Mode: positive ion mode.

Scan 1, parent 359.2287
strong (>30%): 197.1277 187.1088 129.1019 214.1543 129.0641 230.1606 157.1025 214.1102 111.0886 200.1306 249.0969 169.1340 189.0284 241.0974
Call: Tentative composition C16H31N4O5+. This spectrum alone may not be enough to confirm it. Estimated probability 0.59. Observed at 107 s.
Peaks: 129.0641: C5H9N2O2+ | 129.1019: C6H13N2O+ | 157.1025: C12H13+ | 169.1340: C9H17N2O+ loss of C7H14N2O4 | 187.1088: C8H15N2O3+ loss of C8H16N2O2 | 189.0284: C9H5N2O3+ loss of C7H26N2O2 | 197.1277: C10H17N2O2+ loss of C6H14N2O3 | 214.1543: C10H20N3O2+ loss of C6H11NO3

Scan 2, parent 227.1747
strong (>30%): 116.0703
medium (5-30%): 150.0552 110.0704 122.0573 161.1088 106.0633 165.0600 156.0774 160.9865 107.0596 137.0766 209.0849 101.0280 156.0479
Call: Likely formula C12H22N2O2 ([M+H]+, ion C12H23N2O2+). This scan alone may not settle the call. Estimated probability 0.71. Observed at 69 s.
Peaks: 106.0633: C7H8N+ loss of C5H15NO2 | 107.0596: C6H7N2+ loss of C6H16O2 | 116.0703: C5H10NO2+ loss of C7H13N | 161.1088: C10H13N2+ loss of C2H10O2

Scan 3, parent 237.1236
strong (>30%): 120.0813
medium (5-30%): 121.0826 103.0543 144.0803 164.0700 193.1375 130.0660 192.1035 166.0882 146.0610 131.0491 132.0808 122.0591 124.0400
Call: Likely formula C12H16N2O3 ([M+H]+, ion C12H17N2O3+). Class: Carboxylic acids and derivatives. Estimated probability 0.79. Observed at 54 s.
Chance of each structure for C12H16N2O3 [M+H]+: beta-Ala-Phe, NCCC(=O)NC(Cc1ccccc1)C(=O)O, p=0.40 | 2-(ethylcarbamoylamino)-3-phenylpropanoic acid, CCNC(=O)NC(Cc1ccccc1)C(=O)O, p=0.03 | not listed, p=0.57
Peaks: 103.0543: C8H7+ loss of C4H10N2O3 | 120.0813: C8H10N+ loss of C4H7NO3 | 122.0591: C7H8NO+ loss of C5H9NO2 | 124.0400: C6H6NO2+ loss of C6H11NO | 130.0660: C9H8N+ loss of C3H9NO3 | 131.0491: C9H7O+ loss of C3H10N2O2 | 132.0808: C9H10N+ loss of C3H7NO3 | 144.0803: C10H10N+ loss of C2H7NO3 | 146.0610: C9H8NO+ loss of C3H9NO2 | 164.0700: C9H10NO2+ loss of C3H7NO | 192.1035: C11H14NO2+ loss of CH3NO

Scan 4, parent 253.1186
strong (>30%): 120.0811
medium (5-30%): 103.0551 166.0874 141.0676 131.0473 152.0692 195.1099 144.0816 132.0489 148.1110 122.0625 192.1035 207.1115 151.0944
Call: Tentative composition C12H17N2O4+. Estimated probability 0.57. Observed at 52 s.
Chance of each structure for C12H16N2O4 [M+H]+: Ser-phe, NC(CO)C(=O)NC(Cc1ccccc1)C(=O)O, p=0.15 | H-Phe-Ser-OH, NC(Cc1ccccc1)C(=O)NC(CO)C(=O)O, p=0.06 | not listed, p=0.79
Peaks: 103.0551: C8H7+ loss of C4H10N2O4 | 120.0811: C8H10N+ loss of C4H7NO4 | 131.0473: C9H7O+ loss of C3H10N2O3 | 141.0676: C6H9N2O2+ loss of C6H8O2 | 144.0816: C10H10N+ loss of C2H7NO4 | 148.1110: C10H14N+ loss of C2H3NO4 | 152.0692: C8H10NO2+ loss of C4H7NO2 | 166.0874: C9H12NO2+ loss of C3H5NO2 | 192.1035: C11H14NO2+ loss of CH3NO2 | 207.1115: C11H15N2O2+ loss of CH2O2

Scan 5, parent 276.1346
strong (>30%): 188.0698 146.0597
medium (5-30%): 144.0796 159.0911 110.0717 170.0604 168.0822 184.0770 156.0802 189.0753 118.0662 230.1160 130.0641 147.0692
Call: Tentative composition C14H18N3O3+. Estimated probability 0.56. Observed at 123 s.
Chance of each structure for C14H17N3O3 [M+H]+: Alanyl-tryptophan, CC(N)C(=O)NC(Cc1c[nH]c2ccccc12)C(=O)O, p=0.30 | not listed, p=0.70
Peaks: 110.0717: C5H8N3+ loss of C9H10O3 | 118.0662: C8H8N+ loss of C6H10N2O3 | 130.0641: C9H8N+ loss of C5H10N2O3 | 144.0796: C10H10N+ loss of C4H8N2O3 | 146.0597: C9H8NO+ loss of C5H10N2O2 | 156.0802: C11H10N+ loss of C3H8N2O3 | 159.0911: C10H11N2+ loss of C4H7NO3 | 168.0822: C12H10N+ loss of C2H8N2O3 | 170.0604: C11H8NO+ loss of C3H10N2O2 | 184.0770: C12H10NO+ loss of C2H8N2O2 | 188.0698: C11H10NO2+ loss of C3H8N2O

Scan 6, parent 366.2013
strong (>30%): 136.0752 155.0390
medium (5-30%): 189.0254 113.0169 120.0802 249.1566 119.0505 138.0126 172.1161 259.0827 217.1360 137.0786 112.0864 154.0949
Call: Likely formula C18H27N3O5 ([M+H]+, ion C18H28N3O5+). Estimated probability 0.76. Observed at 95 s.
Chance of each structure for C18H27N3O5 [M+H]+: Tyr-Leu-Ala, CC(C)CC(NC(=O)C(N)Cc1ccc(O)cc1)C(=O)NC(C)C(=O)O, p=0.15 | Tyr-Ala-Leu, CC(C)CC(NC(=O)C(C)NC(=O)C(N)Cc1ccc(O)cc1)C(=O)O, p=0.15 | Tyr-Ile-Ala, CCC(C)C(NC(=O)C(N)Cc1ccc(O)cc1)C(=O)NC(C)C(=O)O, p=0.12 | Tyr-Ala-Ile, CCC(C)C(NC(=O)C(C)NC(=O)C(N)Cc1ccc(O)cc1)C(=O)O, p=0.09 | Leu-Tyr-Ala, CC(C)CC(N)C(=O)NC(Cc1ccc(O)cc1)C(=O)NC(C)C(=O)O, p=0.06 | not listed, p=0.43
Peaks: 112.0864: C5H10N3+ | 119.0505: C8H7O+ | 120.0802: C8H10N+ | 136.0752: C8H10NO+ | 217.1360: C13H17N2O+ loss of C5H11NO4

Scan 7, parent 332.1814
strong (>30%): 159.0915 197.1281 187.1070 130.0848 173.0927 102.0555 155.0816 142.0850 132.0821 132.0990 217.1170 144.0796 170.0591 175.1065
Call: Likely formula C14H25N3O6 ([M+H]+, ion C14H26N3O6+). This scan alone may not settle the call. Estimated probability 0.86. Observed at 68 s.
Peaks: 102.0555: C4H8NO2+ | 130.0848: C6H12NO2+ | 132.0821: C9H10N+ | 142.0850: C7H12NO2+ loss of C7H14N2O4 | 144.0796: C10H10N+ loss of C4H16N2O6 | 155.0816: C7H11N2O2+ loss of C7H15NO4 | 159.0915: C10H11N2+ loss of C4H15NO6 | 170.0591: C11H8NO+ loss of C3H18N2O5 | 173.0927: C7H13N2O3+ loss of C7H13NO3 | 175.1065: C7H15N2O3+ loss of C7H11NO3 | 187.1070: C8H15N2O3+ loss of C6H11NO3 | 197.1281: C10H17N2O2+ loss of C4H9NO4 | 217.1170: C9H17N2O4+ loss of C5H9NO2

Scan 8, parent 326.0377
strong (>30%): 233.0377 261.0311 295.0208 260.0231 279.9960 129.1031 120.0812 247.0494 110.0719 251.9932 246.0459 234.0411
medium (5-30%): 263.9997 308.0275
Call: Likely Urothion, CSc1c(C(O)CO)sc2nc3nc(N)[nH]c(=O)c3nc12 (C11H11N5O3S2, [M+H]+). Estimated probability 0.70. Observed at 114 s.
Chance of each structure for C11H11N5O3S2 [M+H]+: Urothion, CSc1c(C(O)CO)sc2nc3nc(N)[nH]c(=O)c3nc12, p=0.70 | not listed, p=0.30
Peaks: 110.0719: C5H8N3+ | 120.0812: C8H10N+ | 260.0231: C10H6N5O2S+ loss of CH6OS | 263.9997: C9H6N5OS2+ loss of C2H6O2 | 279.9960: C9H6N5O2S2+ loss of C2H6O | 308.0275: C11H10N5O2S2+ loss of H2O

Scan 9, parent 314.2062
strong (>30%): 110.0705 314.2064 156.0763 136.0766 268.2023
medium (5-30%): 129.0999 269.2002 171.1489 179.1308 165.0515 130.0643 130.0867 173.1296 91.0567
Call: Tentative composition C15H28N3O4+. This scan alone may not settle the call. Estimated probability 0.69. Observed at 67 s.
Peaks: 110.0705: C5H8N3+ | 130.0643: C9H8N+ loss of C6H20N2O4 | 130.0867: C6H12NO2+ loss of C9H16N2O2 | 136.0766: C8H10NO+ loss of C7H18N2O3 | 156.0763: C6H10N3O2+ loss of C9H18O2 | 171.1489: C9H19N2O+ loss of C6H9NO3 | 173.1296: C8H17N2O2+ loss of C7H11NO2 | 268.2023: C14H26N3O2+ loss of CH2O2 | 314.2064: C15H28N3O4+ precursor

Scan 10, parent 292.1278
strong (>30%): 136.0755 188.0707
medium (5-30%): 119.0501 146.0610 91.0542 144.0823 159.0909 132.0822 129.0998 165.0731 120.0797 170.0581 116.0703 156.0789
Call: Likely formula C14H17N3O4 ([M+H]+, ion C14H18N3O4+). This scan alone may not settle the call. Estimated probability 0.72. Observed at 105 s.
Chance of each structure for C14H17N3O4 [M+H]+: NC(CO)C(=O)NC(Cc1c[nH]c2ccccc12)C(=O)O, p=0.18 | not listed, p=0.82
Peaks: 91.0542: C7H7+ | 116.0703: C5H10NO2+ loss of C9H8N2O2 | 119.0501: C8H7O+ loss of C6H11N3O3 | 120.0797: C8H10N+ loss of C6H8N2O4 | 132.0822: C9H10N+ loss of C5H8N2O4 | 136.0755: C8H10NO+ loss of C6H8N2O3 | 144.0823: C10H10N+ loss of C4H8N2O4 | 146.0610: C9H8NO+ loss of C5H10N2O3 | 156.0789: C11H10N+ loss of C3H8N2O4 | 159.0909: C10H11N2+ loss of C4H7NO4 | 188.0707: C11H10NO2+ loss of C3H8N2O2

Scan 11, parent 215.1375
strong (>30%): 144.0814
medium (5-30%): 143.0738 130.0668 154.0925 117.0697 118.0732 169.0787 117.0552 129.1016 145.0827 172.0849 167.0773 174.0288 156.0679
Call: Tentative composition C10H19N2O3+. This scan alone may not settle the call. Estimated probability 0.79. Observed at 108 s.
Peaks: 117.0552: C5H9O3+ loss of C5H10N2 | 117.0697: C9H9+ loss of CH10N2O3 | 129.1016: C6H13N2O+ loss of C4H6O2 | 130.0668: C9H8N+ loss of CH11NO3 | 144.0814: C10H10N+ loss of H9NO3

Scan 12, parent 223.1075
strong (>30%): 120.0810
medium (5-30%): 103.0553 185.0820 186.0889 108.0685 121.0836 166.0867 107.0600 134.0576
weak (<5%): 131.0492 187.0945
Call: Likely Glycyl-phenylalanine, NCC(=O)NC(Cc1ccccc1)C(=O)O or a close isomer (C11H14N2O3, [M+H]+). Class: Carboxylic acids and derivatives. Estimated probability 0.70. Observed at 52 s.
Chance of each structure for C11H14N2O3 [M+H]+: Glycyl-phenylalanine, NCC(=O)NC(Cc1ccccc1)C(=O)O, p=0.70 | not listed, p=0.30
Peaks: 103.0553: C8H7+ loss of C3H8N2O3 | 107.0600: C6H7N2+ loss of C5H8O3 | 120.0810: C8H10N+ loss of C3H5NO3 | 131.0492: C9H7O+ loss of C2H8N2O2 | 166.0867: C9H12NO2+ loss of C2H3NO

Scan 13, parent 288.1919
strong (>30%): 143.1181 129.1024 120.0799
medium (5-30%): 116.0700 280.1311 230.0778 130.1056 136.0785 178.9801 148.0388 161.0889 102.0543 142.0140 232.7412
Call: Likely formula C13H25N3O4 ([M+H]+, ion C13H26N3O4+). This scan alone may not settle the call. Estimated probability 0.85. Observed at 125 s.
Peaks: 102.0543: C4H8NO2+ loss of C9H18N2O2 | 116.0700: C5H10NO2+ loss of C8H16N2O2 | 120.0799: C8H10N+ loss of C5H16N2O4 | 129.1024: C6H13N2O+ loss of C7H13NO3 | 142.0140: C5H4NO4+ loss of C8H22N2 | 143.1181: C7H15N2O+ loss of C6H11NO3 | 148.0388: C8H6NO2+ loss of C5H20N2O2

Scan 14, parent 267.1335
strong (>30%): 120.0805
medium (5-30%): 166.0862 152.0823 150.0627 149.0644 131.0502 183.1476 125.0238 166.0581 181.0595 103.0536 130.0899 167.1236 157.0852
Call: Tentative composition C13H19N2O4+. This scan alone may not settle the call. Estimated probability 0.72. Observed at 58 s.
Peaks: 103.0536: C8H7+ loss of C5H12N2O4 | 120.0805: C8H10N+ loss of C5H9NO4 | 125.0238: C6H5O3+ loss of C7H14N2O | 131.0502: C9H7O+ loss of C4H12N2O3 | 157.0852: C8H13O3+ loss of C5H6N2O | 166.0862: C9H12NO2+ loss of C4H7NO2 | 181.0595: C8H9N2O3+ loss of C5H10O | 183.1476: C10H19N2O+ loss of C3O3

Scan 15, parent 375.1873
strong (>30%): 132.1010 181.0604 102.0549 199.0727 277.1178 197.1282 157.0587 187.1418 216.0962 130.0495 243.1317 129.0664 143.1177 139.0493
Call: Likely formula C15H26N4O7 ([M+H]+, ion C15H27N4O7+). This scan alone may not settle the call. Estimated probability 0.86. Observed at 51 s.
Chance of each structure for C15H26N4O7 [M+H]+: Asn-Glu-Leu, CC(C)CC(NC(=O)C(CCC(=O)O)NC(=O)C(N)CC(N)=O)C(=O)O, p=0.11 | Asn-Glu-Ile, CCC(C)C(NC(=O)C(CCC(=O)O)NC(=O)C(N)CC(N)=O)C(=O)O, p=0.07 | not listed, p=0.82
Peaks: 102.0549: C4H8NO2+ | 129.0664: C5H9N2O2+ | 130.0495: C5H8NO3+ | 132.1010: C6H14NO2+ | 139.0493: C6H7N2O2+ | 143.1177: C7H15N2O+ | 181.0604: C8H9N2O3+ loss of C7H18N2O4 | 187.1418: C9H19N2O2+ loss of C6H8N2O5 | 197.1282: C10H17N2O2+ loss of C5H10N2O5 | 199.0727: C8H11N2O4+ loss of C7H16N2O3 | 216.0962: C8H14N3O4+ loss of C7H13NO3 | 277.1178: C14H17N2O4+ loss of CH10N2O3

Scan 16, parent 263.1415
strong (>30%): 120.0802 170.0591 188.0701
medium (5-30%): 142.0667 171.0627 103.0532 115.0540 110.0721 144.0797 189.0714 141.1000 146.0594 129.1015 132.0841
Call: Tentative composition C14H19N2O3+. This scan alone may not settle the call. Estimated probability 0.81. Observed at 115 s.
Peaks: 103.0532: C8H7+ loss of C6H12N2O3 | 115.0540: C9H7+ loss of C5H12N2O3 | 120.0802: C8H10N+ loss of C6H9NO3 | 129.1015: C6H13N2O+ loss of C8H6O2 | 142.0667: C10H8N+ loss of C4H11NO3 | 144.0797: C10H10N+ loss of C4H9NO3 | 146.0594: C9H8NO+ loss of C5H11NO2 | 170.0591: C11H8NO+ loss of C3H11NO2 | 188.0701: C11H10NO2+ loss of C3H9NO

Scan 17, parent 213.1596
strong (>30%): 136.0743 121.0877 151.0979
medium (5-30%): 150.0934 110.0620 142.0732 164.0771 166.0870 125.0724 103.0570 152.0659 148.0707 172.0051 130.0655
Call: Tentative composition C11H21N2O2+. This scan alone may not settle the call. Some main peaks are unassigned, so the spectrum may be mixed. Observed at 45 s.

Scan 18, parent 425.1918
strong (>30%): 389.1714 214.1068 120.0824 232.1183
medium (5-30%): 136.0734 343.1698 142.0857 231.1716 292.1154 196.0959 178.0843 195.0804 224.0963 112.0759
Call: Likely formula C20H28N2O8 ([M+H]+, ion C20H29N2O8+). This scan alone may not settle the call. Estimated probability 0.79. Observed at 74 s.
Chance of each structure for C20H28N2O8 [M+H]+: O=C(O)C(Cc1ccccc1)NC(=O)C1CCCN1CC(=O)C(O)C(O)C(O)CO (in silico), p=0.13 | O=C(O)C(Cc1ccccc1)NC(=O)C1CCCN1CC1(O)OC(CO)C(O)C1O (in silico), p=0.04 | not listed, p=0.83
Peaks: 112.0759: C6H10NO+ | 120.0824: C8H10N+ | 142.0857: C7H12NO2+ | 195.0804: C14H11O+ | 196.0959: C10H14NO3+ | 214.1068: C10H16NO4+ | 232.1183: C10H18NO5+ loss of C10H11NO3 | 389.1714: C20H25N2O6+ loss of 2 H2O

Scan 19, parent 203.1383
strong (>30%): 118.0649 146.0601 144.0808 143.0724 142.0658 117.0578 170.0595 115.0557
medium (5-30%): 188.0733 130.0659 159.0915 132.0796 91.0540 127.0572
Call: Tentatively Ala-Leu, CC(C)CC(NC(=O)C(C)N)C(=O)O or a related isomer (C9H18N2O3, [M+H]+). Some main peaks are unassigned, so the spectrum may be mixed. Observed at 77 s.

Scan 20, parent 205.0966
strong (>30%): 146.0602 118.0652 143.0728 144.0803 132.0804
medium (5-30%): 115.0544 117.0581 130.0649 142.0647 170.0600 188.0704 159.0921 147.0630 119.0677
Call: Likely Tryptophan, NC(Cc1c[nH]c2ccccc12)C(=O)O (C11H12N2O2, [M+H]+). Class: Indoles and derivatives. Estimated probability 0.72. Observed at 54 s.
Chance of each structure for C11H12N2O2 [M+H]+: Tryptophan, NC(Cc1c[nH]c2ccccc12)C(=O)O, p=0.72 | not listed, p=0.28
Peaks: 115.0544: C9H7+ loss of C2H6N2O2 | 118.0652: C8H8N+ loss of C3H5NO2 | 130.0649: C9H8N+ indolylmethyl (quinolinium) | 132.0804: C9H10N+ loss of C2H3NO2 | 142.0647: C10H8N+ loss of CH5NO2 | 144.0803: C10H10N+ loss of CH3NO2 | 146.0602: C9H8NO+ loss of C2H5NO | 159.0921: C10H11N2+ tryptophan immonium | 170.0600: C11H8NO+ loss of H2O + NH3 | 188.0704: C11H10NO2+ loss of NH3

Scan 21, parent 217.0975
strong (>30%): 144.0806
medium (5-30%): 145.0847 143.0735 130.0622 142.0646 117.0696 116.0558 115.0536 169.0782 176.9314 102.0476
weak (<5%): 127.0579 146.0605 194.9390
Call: Tentative composition C12H13N2O2+. Estimated probability 0.86. Observed at 107 s.
Chance of each structure for C12H12N2O2 [M+H]+: N-[2-(1H-indol-3-yl)ethyl]-2-oxoacetamide, O=CC(=O)NCCc1c[nH]c2ccccc12, p=0.09 | O=C(O)C1CCC2=Nc3ccccc3CN21, p=0.03 | not listed, p=0.88
Peaks: 115.0536: C9H7+ loss of C3H6N2O2 | 117.0696: C9H9+ loss of C3H4N2O2 | 142.0646: C10H8N+ loss of C2H5NO2 | 144.0806: C10H10N+ loss of C2H3NO2 | 146.0605: C9H8NO+ loss of C3H5NO

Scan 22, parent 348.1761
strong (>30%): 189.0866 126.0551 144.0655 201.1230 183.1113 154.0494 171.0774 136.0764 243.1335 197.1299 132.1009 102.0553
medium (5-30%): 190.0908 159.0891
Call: Tentatively Ser-Glu-Ile, CCC(C)C(NC(=O)C(CCC(=O)O)NC(=O)C(N)CO)C(=O)O or a related isomer (C14H25N3O7, [M+H]+). Estimated probability 0.50. Observed at 55 s.
Chance of each structure for C14H25N3O7 [M+H]+: Ser-Glu-Leu, CC(C)CC(NC(=O)C(CCC(=O)O)NC(=O)C(N)CO)C(=O)O, p=0.12 | Ser-Glu-Ile, CCC(C)C(NC(=O)C(CCC(=O)O)NC(=O)C(N)CO)C(=O)O, p=0.10 | not listed, p=0.78
Peaks: 102.0553: C4H8NO2+ | 126.0551: C6H8NO2+ | 132.1009: C6H14NO2+ | 136.0764: C8H10NO+ | 144.0655: C6H10NO3+ | 154.0494: C7H8NO3+ loss of C7H18N2O4 | 171.0774: C7H11N2O3+ loss of C7H15NO4 | 183.1113: C9H15N2O2+ loss of C5H11NO5 | 189.0866: C7H13N2O4+ loss of C7H13NO3 | 197.1299: C10H17N2O2+ loss of C4H9NO5 | 201.1230: C9H17N2O3+ loss of C5H9NO4 | 243.1335: C11H19N2O4+ loss of C3H7NO3

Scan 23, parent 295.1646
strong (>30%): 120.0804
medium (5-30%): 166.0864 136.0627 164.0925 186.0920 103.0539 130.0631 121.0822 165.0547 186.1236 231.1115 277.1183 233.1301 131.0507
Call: Tentative composition C15H23N2O4+. This scan alone may not settle the call. Estimated probability 0.66. Observed at 68 s.
Peaks: 103.0539: C8H7+ loss of C7H16N2O4 | 120.0804: C8H10N+ loss of C7H13NO4 | 131.0507: C9H7O+ loss of C6H16N2O3 | 164.0925: C6H14NO4+ loss of C9H9N | 165.0547: C9H9O3+ loss of C6H14N2O | 166.0864: C9H12NO2+ loss of C6H11NO2 | 186.0920: C12H12NO+ loss of C3H11NO3 | 231.1115: C13H15N2O2+ loss of C2H8O2 | 233.1301: C13H17N2O2+ loss of C2H6O2

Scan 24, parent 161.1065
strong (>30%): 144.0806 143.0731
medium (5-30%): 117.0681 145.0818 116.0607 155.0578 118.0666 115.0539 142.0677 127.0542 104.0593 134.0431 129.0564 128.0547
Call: Likely Tryptamine, NCCc1c[nH]c2ccccc12 (C10H12N2, [M+H]+). Class: Indoles and derivatives. This scan alone may not settle the call. Estimated probability 0.78. Observed at 85 s.
Chance of each structure for C10H12N2 [M+H]+: Tryptamine, NCCc1c[nH]c2ccccc12, p=0.78 | not listed, p=0.22
Peaks: 115.0539: C9H7+ loss of CH6N2 | 117.0681: C9H9+ loss of CH4N2 | 118.0666: C8H8N+ loss of C2H5N | 144.0806: C10H10N+ loss of NH3

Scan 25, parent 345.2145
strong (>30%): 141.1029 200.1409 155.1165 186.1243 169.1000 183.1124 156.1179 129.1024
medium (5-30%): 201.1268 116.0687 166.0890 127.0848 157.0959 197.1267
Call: Likely formula C15H28N4O5 ([M+H]+, ion C15H29N4O5+). This scan alone may not settle the call. Estimated probability 0.80. Observed at 125 s.
Peaks: 127.0848: C6H11N2O+ | 129.1024: C6H13N2O+ | 141.1029: C7H13N2O+ | 155.1165: C8H15N2O+ loss of C7H14N2O4 | 157.0959: C7H13N2O2+ loss of C8H16N2O3 | 169.1000: C13H13+ loss of C2H16N4O5 | 183.1124: C9H15N2O2+ loss of C6H14N2O3 | 186.1243: C8H16N3O2+ loss of C7H13NO3

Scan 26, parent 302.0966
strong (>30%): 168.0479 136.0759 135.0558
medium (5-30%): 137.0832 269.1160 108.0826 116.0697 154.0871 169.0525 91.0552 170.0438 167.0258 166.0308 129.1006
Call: [M+H]+ of C15H15N3O2S; best candidate, uncertain: Cc1c[nH]c(CSc2nc3ccc(O)cc3[nH]2)c(C)c1=O. Class: Benzimidazoles. Estimated probability 0.53. Observed at 121 s.
Chance of each structure for C15H15N3O2S [M+H]+: Cc1c[nH]c(CSc2nc3ccc(O)cc3[nH]2)c(C)c1=O, p=0.53 | COc1ccnc(CSc2nc3c(O)cccc3[nH]2)c1C (in silico), p=0.04 | not listed, p=0.43
Peaks: 91.0552: C7H7+ | 108.0826: C7H10N+ loss of C8H6N2O2S | 116.0697: C5H10NO2+ loss of C10H6N2S | 135.0558: C7H7N2O+ loss of C8H9NOS | 136.0759: C8H10NO+ loss of C7H6N2OS | 154.0871: C8H12NO2+ loss of C7H4N2S | 166.0308: C8H8NOS+ loss of C7H8N2O | 168.0479: C8H10NOS+ loss of C7H6N2O

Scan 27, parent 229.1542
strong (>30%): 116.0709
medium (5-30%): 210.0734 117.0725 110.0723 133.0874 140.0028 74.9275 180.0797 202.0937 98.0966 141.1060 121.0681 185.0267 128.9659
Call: Tentative composition C11H21N2O3+. This scan alone may not settle the call. Some main peaks are unassigned, so the spectrum may be mixed. Observed at 83 s.

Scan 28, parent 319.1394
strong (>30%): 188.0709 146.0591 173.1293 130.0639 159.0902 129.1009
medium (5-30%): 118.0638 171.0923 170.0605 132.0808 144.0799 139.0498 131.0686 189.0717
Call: Tentative composition C15H19N4O4+. Estimated probability 0.59. Observed at 117 s.
Chance of each structure for C15H18N4O4 [M+H]+: NCC(=O)NCC(=O)NC(Cc1c[nH]c2ccccc12)C(=O)O, p=0.15 | NCC(=O)NC(Cc1c[nH]c2ccccc12)C(=O)NCC(=O)O, p=0.10 | Asn-Trp, NC(=O)CC(N)C(=O)NC(Cc1c[nH]c2ccccc12)C(=O)O, p=0.09 | not listed, p=0.66
Peaks: 118.0638: C8H8N+ | 129.1009: C6H13N2O+ loss of C9H6N2O3 | 130.0639: C9H8N+ loss of C6H11N3O4 | 132.0808: C9H10N+ loss of C6H9N3O4 | 139.0498: C6H7N2O2+ loss of C9H12N2O2 | 144.0799: C10H10N+ loss of C5H9N3O4 | 146.0591: C9H8NO+ loss of C6H11N3O3 | 159.0902: C10H11N2+ loss of C5H8N2O4 | 170.0605: C11H8NO+ loss of C4H11N3O3 | 171.0923: C11H11N2+ loss of C4H8N2O4 | 188.0709: C11H10NO2+ loss of C4H9N3O2

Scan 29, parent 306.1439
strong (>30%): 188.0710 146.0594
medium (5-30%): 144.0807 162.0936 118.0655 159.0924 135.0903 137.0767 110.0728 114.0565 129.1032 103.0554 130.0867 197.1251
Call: Tentative composition C15H20N3O4+. Estimated probability 0.52. Observed at 119 s.
Chance of each structure: Thr-Trp, CC(O)C(N)C(=O)NC(Cc1c[nH]c2ccccc12)C(=O)O as [M+H]+, p=0.15 | 3-(1H-indol-3-yl)-2-(4-oxobutanoylamino)propanoic acid, O=CCCC(=O)NC(Cc1c[nH]c2ccccc12)C(=O)O as [M+NH4]+, p=0.05 | not listed, p=0.80
Peaks: 103.0554: C8H7+ | 114.0565: C5H8NO2+ loss of C10H12N2O2 | 118.0655: C8H8N+ loss of C7H12N2O4 | 129.1032: C6H13N2O+ loss of C9H7NO3 | 130.0867: C6H12NO2+ loss of C9H8N2O2 | 135.0903: C8H11N2+ loss of C7H9NO4 | 144.0807: C10H10N+ loss of C5H10N2O4 | 146.0594: C9H8NO+ loss of C6H12N2O3 | 159.0924: C10H11N2+ loss of C5H9NO4 | 188.0710: C11H10NO2+ loss of C4H10N2O2

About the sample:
Organisms in the study include: Homo sapiens, Rattus norvegicus
Acquired on: maXis
Preparation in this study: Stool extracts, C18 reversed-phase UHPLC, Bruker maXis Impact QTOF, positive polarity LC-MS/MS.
Material: stool
Method: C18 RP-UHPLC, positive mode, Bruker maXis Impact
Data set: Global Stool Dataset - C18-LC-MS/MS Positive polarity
